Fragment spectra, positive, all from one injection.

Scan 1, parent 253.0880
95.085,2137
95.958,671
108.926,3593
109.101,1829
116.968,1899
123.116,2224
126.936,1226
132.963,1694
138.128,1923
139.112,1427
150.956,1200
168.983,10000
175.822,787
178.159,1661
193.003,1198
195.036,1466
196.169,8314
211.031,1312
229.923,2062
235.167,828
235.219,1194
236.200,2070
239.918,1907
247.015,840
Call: By mass alone: 123.116 C9H15+, 109.101 C8H13+, 95.085 C7H11+. No confident formula. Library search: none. RT 38.4 min.

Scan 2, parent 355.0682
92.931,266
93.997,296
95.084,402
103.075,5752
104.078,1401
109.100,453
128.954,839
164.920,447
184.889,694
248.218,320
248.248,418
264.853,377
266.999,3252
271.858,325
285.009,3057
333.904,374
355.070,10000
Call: Reads as siloxane background ion. A better scan would help confirm this. Estimated probability 0.93. RT 36.0 min.

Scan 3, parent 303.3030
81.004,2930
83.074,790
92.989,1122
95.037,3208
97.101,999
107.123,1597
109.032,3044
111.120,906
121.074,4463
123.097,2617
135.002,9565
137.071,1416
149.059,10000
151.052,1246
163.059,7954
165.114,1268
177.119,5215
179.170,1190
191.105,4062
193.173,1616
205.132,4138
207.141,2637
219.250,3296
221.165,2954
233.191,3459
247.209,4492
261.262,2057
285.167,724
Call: Ion formula C22H39+; adduct and structure open. A better scan would help confirm this. Some main peaks are unassigned, so the spectrum may be mixed. RT 38.2 min.

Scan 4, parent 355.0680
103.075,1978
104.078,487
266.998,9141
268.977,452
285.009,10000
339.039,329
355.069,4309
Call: Reads as siloxane background ion. Estimated probability 0.95. RT 38.4 min.

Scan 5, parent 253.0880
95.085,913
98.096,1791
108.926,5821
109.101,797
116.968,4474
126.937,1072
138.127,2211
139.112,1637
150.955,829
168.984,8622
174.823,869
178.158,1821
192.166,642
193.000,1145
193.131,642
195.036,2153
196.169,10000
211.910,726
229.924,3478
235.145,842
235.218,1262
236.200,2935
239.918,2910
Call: By mass alone: 139.112 C9H15O+, 109.101 C8H13+, 95.085 C7H11+. No confident formula. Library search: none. RT 36.6 min.

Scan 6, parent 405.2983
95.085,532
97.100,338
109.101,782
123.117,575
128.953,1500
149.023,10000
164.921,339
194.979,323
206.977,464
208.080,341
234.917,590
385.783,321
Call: Best ion formula, uncertain: C25H41O4+. Likely class: Benzene and substituted derivatives. Estimated probability 0.69. RT 36.4 min.
Peaks:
149.023 C8H5O3+
123.117 C9H15+
109.101 C8H13+
95.085 C7H11+

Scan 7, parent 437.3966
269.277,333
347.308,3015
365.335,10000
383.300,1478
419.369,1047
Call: Best ion formula, uncertain: C28H53O3+. A better scan would help confirm this. Some main peaks are unassigned, so the spectrum may be mixed. RT 36.6 min.

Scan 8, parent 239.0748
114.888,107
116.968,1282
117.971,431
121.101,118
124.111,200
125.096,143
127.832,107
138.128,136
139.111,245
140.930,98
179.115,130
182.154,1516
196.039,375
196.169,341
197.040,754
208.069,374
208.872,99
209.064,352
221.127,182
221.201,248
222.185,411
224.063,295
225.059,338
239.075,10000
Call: Mass differences fit CH2O to 209.064. By mass alone: 125.096 C8H13O+, 121.101 C9H13+. No confident formula. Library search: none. RT 38.6 min.

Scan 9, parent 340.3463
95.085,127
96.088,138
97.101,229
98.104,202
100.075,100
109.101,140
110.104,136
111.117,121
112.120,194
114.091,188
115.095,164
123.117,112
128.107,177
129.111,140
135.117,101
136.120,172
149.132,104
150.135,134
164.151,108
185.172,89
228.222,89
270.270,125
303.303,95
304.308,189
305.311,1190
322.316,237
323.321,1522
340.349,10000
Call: Mass differences fit NH3 to 323.321, H2O + NH3 to 305.311. By mass alone: 135.117 C10H15+, 128.107 C7H14NO+, 123.117 C9H15+, 114.091 C6H12NO+, 111.117 C8H15+, 109.101 C8H13+, 97.101 C7H13+, 95.085 C7H11+. No confident formula. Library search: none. RT 38.0 min.

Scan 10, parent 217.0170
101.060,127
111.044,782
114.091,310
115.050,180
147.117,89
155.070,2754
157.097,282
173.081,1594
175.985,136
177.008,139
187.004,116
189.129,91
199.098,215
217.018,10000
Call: No confident formula. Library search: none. RT 38.3 min.

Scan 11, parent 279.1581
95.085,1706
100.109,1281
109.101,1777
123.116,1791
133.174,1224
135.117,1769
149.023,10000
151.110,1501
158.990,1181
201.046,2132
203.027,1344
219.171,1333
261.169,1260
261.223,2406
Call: C16H23O4+; most likely C16H22O4 as [M+H]+. No structure assigned. Likely class: Benzene and substituted derivatives. Estimated probability 0.82. RT 36.6 min.
Peaks:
149.023 C8H5O3+
135.117 C10H15+
123.116 C9H15+
109.101 C8H13+
95.085 C7H11+
Candidates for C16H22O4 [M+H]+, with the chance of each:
Dibutyl phthalate, CCCCOC(=O)c1ccccc1C(=O)OCCCC, p=0.09
Diisobutyl phthalate, CC(C)COC(=O)c1ccccc1C(=O)OCC(C)C, p=0.03
something else, p=0.88

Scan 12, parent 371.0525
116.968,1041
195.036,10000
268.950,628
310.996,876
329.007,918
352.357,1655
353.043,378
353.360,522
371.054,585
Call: Reads as metal adduct ion. Estimated probability 0.78. RT 36.3 min.

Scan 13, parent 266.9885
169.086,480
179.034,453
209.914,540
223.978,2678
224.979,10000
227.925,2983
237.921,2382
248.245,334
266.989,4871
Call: Reads as inorganic or metal-containing ion. Estimated probability 0.80. RT 36.2 min.

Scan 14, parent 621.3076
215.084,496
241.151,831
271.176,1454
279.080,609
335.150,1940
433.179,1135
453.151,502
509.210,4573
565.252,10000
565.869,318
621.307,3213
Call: Ion formula C33H51O7P2+; adduct and structure open. A better scan would help confirm this. RT 37.0 min.

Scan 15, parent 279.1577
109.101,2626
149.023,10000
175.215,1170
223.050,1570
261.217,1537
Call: C16H23O4+; most likely C16H22O4 as [M+H]+. No structure assigned. Likely class: Benzene and substituted derivatives. Estimated probability 0.89. RT 38.9 min.
Peaks:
149.023 C8H5O3+
109.101 C8H13+
Candidates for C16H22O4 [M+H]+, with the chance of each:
Dibutyl phthalate, CCCCOC(=O)c1ccccc1C(=O)OCCCC, p=0.34
Diisobutyl phthalate, CC(C)COC(=O)c1ccccc1C(=O)OCC(C)C, p=0.07
Octyl hydrogen phthalate, CCCCCCCCOC(=O)c1ccccc1C(=O)O, p=0.05
something else, p=0.54

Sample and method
Organism or sample type: Homo sapiens
Instrument: LTQ Orbitrap Velos
Method: lipidomics, positive mode
Material: Calu-3 2B4 cells
Time: 3 hours
Treatment: MERS-CoV delta16 mutant infection
Title: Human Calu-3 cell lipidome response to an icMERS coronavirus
